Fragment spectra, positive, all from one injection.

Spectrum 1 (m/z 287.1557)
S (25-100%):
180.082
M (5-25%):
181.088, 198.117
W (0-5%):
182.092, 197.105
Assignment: C20H19N2+; most likely C20H18N2 as [M+H]+. No structure assigned. Confidence 0.71. Retention 451 s.
Peak assignments: 180.082 = C13H10N+

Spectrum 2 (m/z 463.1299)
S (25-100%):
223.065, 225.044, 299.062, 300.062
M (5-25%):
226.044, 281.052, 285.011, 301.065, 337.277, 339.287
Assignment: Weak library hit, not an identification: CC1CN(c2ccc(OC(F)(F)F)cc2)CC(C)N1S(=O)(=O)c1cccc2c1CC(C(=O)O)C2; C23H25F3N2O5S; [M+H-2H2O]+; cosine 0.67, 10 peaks. Retention 497 s.

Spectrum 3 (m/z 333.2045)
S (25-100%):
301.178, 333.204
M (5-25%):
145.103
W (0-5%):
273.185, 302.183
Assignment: Best ion formula, uncertain: C18H30NaO4+. Confidence 0.90. Retention 405 s.
Peak assignments: 333.204 = C18H30NaO4+ precursor | 301.178 = C17H26NaO3+ loss of CH4O | 273.185 = C16H26NaO2+ loss of C2H4O2

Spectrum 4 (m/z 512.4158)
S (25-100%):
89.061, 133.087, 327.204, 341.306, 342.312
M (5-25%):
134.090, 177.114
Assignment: C26H58NO8+; most likely C26H54O8 as [M+NH4]+. No structure assigned. Likely class: Organooxygen compounds. A better scan would help confirm this. Confidence 0.88. Retention 466 s.
Chance of each structure for C26H54O8 [M+NH4]+: Dodecylheptaglycol, CCCCCCCCCCCCOCCOCCOCCOCCOCCOCCOCCO 0.29 | CCCCCCCCCCC(C)OCCOCCOCCOCCOCCOCCOCCO (in silico) 0.05 | none of these 0.66
Peak assignments: 327.204 = C14H31O8+ | 177.114 = C8H17O4+ | 133.087 = C6H13O3+ | 89.061 = C4H9O2+

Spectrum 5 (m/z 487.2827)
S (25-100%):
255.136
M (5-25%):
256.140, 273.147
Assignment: Best ion formula, uncertain: C30H40NaO4+. Confidence 0.85. Retention 388 s.
Peak assignments: 273.147 = C15H22NaO3+ | 255.136 = C15H20NaO2+

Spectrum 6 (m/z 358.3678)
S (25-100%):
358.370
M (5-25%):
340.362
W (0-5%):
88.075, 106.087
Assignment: Composition C22H48NO2+; not identified further. A better scan would help confirm this. Retention 473 s.

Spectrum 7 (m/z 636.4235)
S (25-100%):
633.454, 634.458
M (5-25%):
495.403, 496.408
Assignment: Best ion formula, uncertain: C32H63NO9P+. A better scan would help confirm this. Much of the strong signal is not assigned to this ion. Retention 506 s.

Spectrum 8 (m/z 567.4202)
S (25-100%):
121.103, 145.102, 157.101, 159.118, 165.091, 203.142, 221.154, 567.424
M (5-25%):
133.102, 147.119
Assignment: Low-mass fragments fit 159.118 C12H15+, 145.102 C11H13+, 133.102 C10H13+. Retention 565 s.

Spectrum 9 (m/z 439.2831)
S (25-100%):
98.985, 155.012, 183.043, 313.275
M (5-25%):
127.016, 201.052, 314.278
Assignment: [M+H]+ of C21H43O7P; a weak lead is CCCCCCCCCCCCCCCC(=O)OCC(O)COP(=O)(O)OCC or something close to it. Likely class: Glycerophospholipids. Confidence 0.69. Retention 469 s.
Chance of each structure for C21H43O7P [M+H]+: CCCCCCCCCCCCCCCC(=O)OCC(O)COP(=O)(O)OCC 0.69 | CCCCCCCCCCCCCCCC(=O)OCC(O)COP(=O)(OC)OC 0.07 | none of these 0.24
Peak assignments: 313.275 = C19H37O3+ | 183.043 = C5H12O5P+ | 155.012 = C3H8O5P+ | 127.016 = C2H8O4P+ | 98.985 = H4O4P+

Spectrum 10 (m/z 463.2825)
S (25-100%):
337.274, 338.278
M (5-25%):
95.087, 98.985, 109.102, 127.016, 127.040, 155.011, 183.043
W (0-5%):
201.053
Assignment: [M+H]+ of C23H43O7P; a weak lead is CCCCCC=CCC=CCCCCCCCC(=O)OCC(O)COP(=O)(O)OCC or something close to it. Confidence 0.53. Retention 443 s.
Chance of each structure for C23H43O7P [M+H]+: CCCCCC=CCC=CCCCCCCCC(=O)OCC(O)COP(=O)(O)OCC 0.41 | CCCCCC=CCC=CCCCCCCCC(=O)OC(CO)COP(=O)(O)OCC (in silico) 0.05 | none of these 0.54
Peak assignments: 337.274 = C21H37O3+ | 201.053 = C5H14O6P+ | 183.043 = C5H12O5P+ | 155.011 = C3H8O5P+ | 127.040 = C6H7O3+ | 127.016 = C2H8O4P+ | 109.102 = C8H13+ | 98.985 = H4O4P+ | 95.087 = C7H11+

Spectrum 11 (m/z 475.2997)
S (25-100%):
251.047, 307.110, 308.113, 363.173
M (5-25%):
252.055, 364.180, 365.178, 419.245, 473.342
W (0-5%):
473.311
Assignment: C28H44O4P+; most likely C28H43O4P as [M+H]+. No structure assigned. Confidence 0.89. Retention 494 s.
Chance of each structure for C28H43O4P [M+H]+: bis(2,4-ditert-butylphenyl) hydrogen phosphate, CC(C)(C)c1ccc(OP(=O)(O)Oc2ccc(C(C)(C)C)cc2C(C)(C)C)c(C(C)(C)C)c1 0.30 | bis(2,6-ditert-butylphenyl) hydrogen phosphate, CC(C)(C)c1cccc(C(C)(C)C)c1OP(=O)(O)Oc1c(C(C)(C)C)cccc1C(C)(C)C 0.07 | CC(C)(C)CC(C)(C)c1ccc(OP(=O)(O)Oc2ccc(C(C)(C)CC(C)(C)C)cc2)cc1 0.04 | bis(3,5-ditert-butylphenyl) hydrogen phosphate, CC(C)(C)c1cc(OP(=O)(O)Oc2cc(C(C)(C)C)cc(C(C)(C)C)c2)cc(C(C)(C)C)c1 0.03 | none of these 0.56
Peak assignments: 363.173 = C20H28O4P+ | 307.110 = C16H20O4P+ | 251.047 = C12H12O4P+

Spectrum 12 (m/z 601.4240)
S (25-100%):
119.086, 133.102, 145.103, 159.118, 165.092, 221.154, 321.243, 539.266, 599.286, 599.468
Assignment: Best ion formula, uncertain: C40H57O4+. A better scan would help confirm this. Confidence 0.71. Retention 561 s.
Peak assignments: 321.243 = C20H33O3+ | 221.154 = C14H21O2+ | 165.092 = C10H13O2+ | 159.118 = C12H15+ | 145.103 = C11H13+ | 133.102 = C10H13+ | 119.086 = C9H11+

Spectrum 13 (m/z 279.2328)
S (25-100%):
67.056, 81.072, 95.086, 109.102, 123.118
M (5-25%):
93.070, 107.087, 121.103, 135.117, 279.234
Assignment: Best ion formula, uncertain: C18H31O2+. The call may need more than this one scan. Confidence 0.68. Retention 490 s.
Peak assignments: 279.234 = C18H31O2+ precursor | 135.117 = C10H15+ | 123.118 = C9H15+ | 121.103 = C9H13+ | 109.102 = C8H13+ | 95.086 = C7H11+ | 93.070 = C7H9+

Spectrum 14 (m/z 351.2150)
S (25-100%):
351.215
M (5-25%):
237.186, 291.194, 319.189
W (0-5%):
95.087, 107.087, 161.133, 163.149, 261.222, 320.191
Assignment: Best ion formula, uncertain: C18H32NaO5+. Confidence 0.67. Retention 381 s.
Peak assignments: 351.215 = C18H32NaO5+ precursor | 319.189 = C17H28NaO4+ loss of CH4O | 291.194 = C16H28NaO3+ loss of C2H4O2 | 237.186 = C15H25O2+ | 163.149 = C12H19+ | 161.133 = C12H17+ | 107.087 = C8H11+

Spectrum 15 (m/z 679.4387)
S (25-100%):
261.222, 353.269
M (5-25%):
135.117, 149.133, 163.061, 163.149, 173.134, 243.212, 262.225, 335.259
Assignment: Low-mass fragments fit 173.134 C13H17+, 163.149 C12H19+, 149.133 C11H17+, 135.117 C10H15+. Retention 387 s.

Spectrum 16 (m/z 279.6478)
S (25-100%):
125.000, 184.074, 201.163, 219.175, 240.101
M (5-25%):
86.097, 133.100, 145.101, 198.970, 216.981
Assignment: No annotation. Retention 404 s.

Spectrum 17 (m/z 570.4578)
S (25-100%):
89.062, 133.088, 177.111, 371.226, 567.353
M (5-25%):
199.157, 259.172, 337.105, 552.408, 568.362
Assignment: Best ion formula, uncertain: C29H64NO9+. A better scan would help confirm this. Retention 488 s.

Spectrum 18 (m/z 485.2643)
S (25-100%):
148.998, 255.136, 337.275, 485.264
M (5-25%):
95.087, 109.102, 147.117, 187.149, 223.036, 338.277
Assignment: [M+Na]+ of C23H43O7P; a weak lead is CCCCCC=CCC=CCCCCCCCC(=O)OCC(O)COP(=O)(O)OCC or something close to it. Confidence 0.52. Retention 443 s.
Chance of each structure for C23H43O7P [M+Na]+: CCCCCC=CCC=CCCCCCCCC(=O)OCC(O)COP(=O)(O)OCC 0.35 | CCCCCC=CCC=CCCCCCCCC(=O)OCC(O)COP(=O)(OC)OC (in silico) 0.07 | none of these 0.58
Peak assignments: 485.264 = C23H43NaO7P+ precursor | 223.036 = C5H13NaO6P+ | 187.149 = C14H19+ | 148.998 = C2H7NaO4P+ | 147.117 = C11H15+ | 109.102 = C8H13+

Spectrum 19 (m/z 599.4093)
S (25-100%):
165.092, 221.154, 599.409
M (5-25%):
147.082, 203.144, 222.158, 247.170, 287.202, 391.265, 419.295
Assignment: Formula candidates: C35H55N2O6+ (93% of fragment height). Retention 445 s.

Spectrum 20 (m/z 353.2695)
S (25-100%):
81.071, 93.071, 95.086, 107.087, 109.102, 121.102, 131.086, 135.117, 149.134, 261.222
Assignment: A weak lead: MG 18:3, C21H36O4, [M+H]+. Confidence 0.51. Retention 407 s.
Peak assignments: 261.222 = C18H29O+ loss of C3H8O3 | 149.134 = C11H17+ | 135.117 = C10H15+ | 131.086 = C10H11+ | 121.102 = C9H13+ | 109.102 = C8H13+ | 107.087 = C8H11+ | 95.086 = C7H11+ | 81.071 = C6H9+

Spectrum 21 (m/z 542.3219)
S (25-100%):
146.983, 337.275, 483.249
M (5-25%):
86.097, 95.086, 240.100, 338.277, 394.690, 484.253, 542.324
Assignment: C26H50NNaO7P+; most likely C26H50NO7P as [M+Na]+. No structure assigned. Likely class: Glycerophospholipids. Confidence 1.00. Retention 404 s.
Peak assignments: 542.324 = C26H50NNaO7P+ precursor | 483.249 = C23H41NaO7P+ loss of C3H9N | 146.983 = C2H5NaO4P+ | 95.086 = C7H11+ | 86.097 = C5H12N+

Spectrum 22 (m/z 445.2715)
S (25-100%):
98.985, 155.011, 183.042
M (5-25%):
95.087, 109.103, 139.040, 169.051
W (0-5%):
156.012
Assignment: Best ion formula, uncertain: C23H42O6P+. Another ion of the same compound would help confirm this. Confidence 0.68. Retention 443 s.
Peak assignments: 183.042 = C5H12O5P+ | 155.011 = C3H8O5P+ | 139.040 = C7H7O3+ | 98.985 = H4O4P+

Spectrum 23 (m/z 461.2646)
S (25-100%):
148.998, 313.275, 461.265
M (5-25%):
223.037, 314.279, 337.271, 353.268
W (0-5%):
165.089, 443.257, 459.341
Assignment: [M+Na]+ of C21H43O7P; a weak lead is CCCCCCCCCCCCCCCC(=O)OCC(O)COP(=O)(O)OCC or something close to it. Confidence 0.66. Retention 470 s.
Chance of each structure for C21H43O7P [M+Na]+: CCCCCCCCCCCCCCCC(=O)OCC(O)COP(=O)(O)OCC 0.66 | none of these 0.34
Peak assignments: 461.265 = C21H43NaO7P+ precursor | 443.257 = C21H41NaO6P+ loss of H2O | 353.268 = C19H38NaO4+ | 313.275 = C19H37O3+ | 148.998 = C2H7NaO4P+

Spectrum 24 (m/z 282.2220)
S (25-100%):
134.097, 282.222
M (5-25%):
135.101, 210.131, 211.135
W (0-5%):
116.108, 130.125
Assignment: Low-mass fragments fit 134.097 C9H12N+. Formula candidates: C20H28N+ (39% of fragment height). Retention 530 s.

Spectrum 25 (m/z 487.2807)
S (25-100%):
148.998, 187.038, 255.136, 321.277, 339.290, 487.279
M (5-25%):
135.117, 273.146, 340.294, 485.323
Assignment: Best ion formula, uncertain: C30H40NaO4+. A better scan would help confirm this. Much of the strong signal is not assigned to this ion. Retention 475 s.

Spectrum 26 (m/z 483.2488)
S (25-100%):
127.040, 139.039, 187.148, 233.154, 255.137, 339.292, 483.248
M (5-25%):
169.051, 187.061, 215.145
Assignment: C23H41NaO7P+; most likely C23H41O7P as [M+Na]+. No structure assigned. Likely class: Glycerophospholipids. A better scan would help confirm this. Confidence 0.75. Retention 429 s.
Chance of each structure for C23H41O7P [M+Na]+: CCC=CCC=CCC=CCCCCCCCC(=O)OCC(O)COP(=O)(O)OCC 0.36 | none of these 0.64
Peak assignments: 483.248 = C23H41NaO7P+ precursor | 339.292 = C21H39O3+ | 233.154 = C15H21O2+ | 215.145 = C15H19O+ | 169.051 = C8H9O4+ | 139.039 = C7H7O3+ | 127.040 = C6H7O3+

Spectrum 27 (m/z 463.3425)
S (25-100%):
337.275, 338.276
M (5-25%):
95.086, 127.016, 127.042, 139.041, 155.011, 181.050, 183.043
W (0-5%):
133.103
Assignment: Best ion formula, uncertain: C28H47O5+. Confidence 0.54. Retention 441 s.
Peak assignments: 337.275 = C21H37O3+ | 181.050 = C9H9O4+ | 139.041 = C7H7O3+ | 133.103 = C10H13+ | 95.086 = C7H11+

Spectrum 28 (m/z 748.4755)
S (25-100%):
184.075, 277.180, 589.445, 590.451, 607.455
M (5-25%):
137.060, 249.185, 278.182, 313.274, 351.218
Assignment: Best ion formula, uncertain: C38H71NO11P+. Retention 502 s.

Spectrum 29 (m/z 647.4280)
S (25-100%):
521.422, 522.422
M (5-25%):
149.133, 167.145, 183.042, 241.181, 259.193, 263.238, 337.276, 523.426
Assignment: C34H64O9P+; most likely C34H63O9P as [M+H]+. No structure assigned. Confidence 0.74. Retention 540 s.
Chance of each structure for C34H63O9P [M+H]+: CCCCCC=CCC=CCCCCCCCC(=O)OC(COC(=O)CCCCCCCCCCO)COP(=O)(O)OCC (in silico) 0.11 | CCCCCC=CCC=CCCCCCCCC(=O)OCC(COP(=O)(O)OCC)OC(=O)CCCCCCCCCCO (in silico) 0.05 | none of these 0.84
Peak assignments: 521.422 = C32H57O5+ | 337.276 = C21H37O3+ | 263.238 = C18H31O+ | 259.193 = C14H27O4+ | 241.181 = C14H25O3+ | 183.042 = C5H12O5P+ | 167.145 = C11H19O+ | 149.133 = C11H17+

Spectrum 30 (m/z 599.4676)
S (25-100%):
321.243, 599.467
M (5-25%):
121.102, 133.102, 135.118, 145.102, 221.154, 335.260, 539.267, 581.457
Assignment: Best ion formula, uncertain: C38H63O5+. Retention 562 s.
Peak assignments: 599.467 = C38H63O5+ precursor | 581.457 = C38H61O4+ loss of H2O | 335.260 = C21H35O3+ | 321.243 = C20H33O3+ | 145.102 = C11H13+ | 135.118 = C10H15+ | 133.102 = C10H13+ | 121.102 = C9H13+

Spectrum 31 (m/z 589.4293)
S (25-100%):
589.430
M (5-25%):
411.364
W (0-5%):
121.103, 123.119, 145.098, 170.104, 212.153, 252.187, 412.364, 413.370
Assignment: [M+Na]+ of C30H62O9; a weak lead is CCCCCCCCCCCCCCOCCOCCOCCOCCOCCOCCOCCOCCO or something close to it. Another ion of the same compound would help confirm this. Confidence 0.50. Retention 509 s.

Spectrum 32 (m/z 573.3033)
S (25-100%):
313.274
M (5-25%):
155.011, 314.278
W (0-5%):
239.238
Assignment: Likely the lipid LPI 16:0 (C25H49O12P, [M+H]+). Confidence 0.90. Retention 405 s.
Peak assignments: 313.274 = C19H37O3+ | 239.238 = C16H31O+ | 155.011 = C3H8O5P+

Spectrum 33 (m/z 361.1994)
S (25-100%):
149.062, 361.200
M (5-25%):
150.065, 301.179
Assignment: Best ion formula, uncertain: C19H30NaO5+. Retention 394 s.

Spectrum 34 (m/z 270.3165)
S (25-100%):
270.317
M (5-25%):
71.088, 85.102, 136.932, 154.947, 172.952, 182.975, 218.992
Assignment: Composition C18H40N+; not identified further. Retention 474 s.

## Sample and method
Source given for the study: food metagenome
Acquired on: maXis
Study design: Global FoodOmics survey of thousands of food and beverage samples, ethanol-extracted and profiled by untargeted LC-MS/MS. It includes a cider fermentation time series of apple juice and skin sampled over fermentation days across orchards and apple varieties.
Sample: material: food; method: C18 reverse phase, positive ESI, maXis Impact HD; extract: ethanol-water
Study: GFOP - Food - Plate1-26;28
Accession: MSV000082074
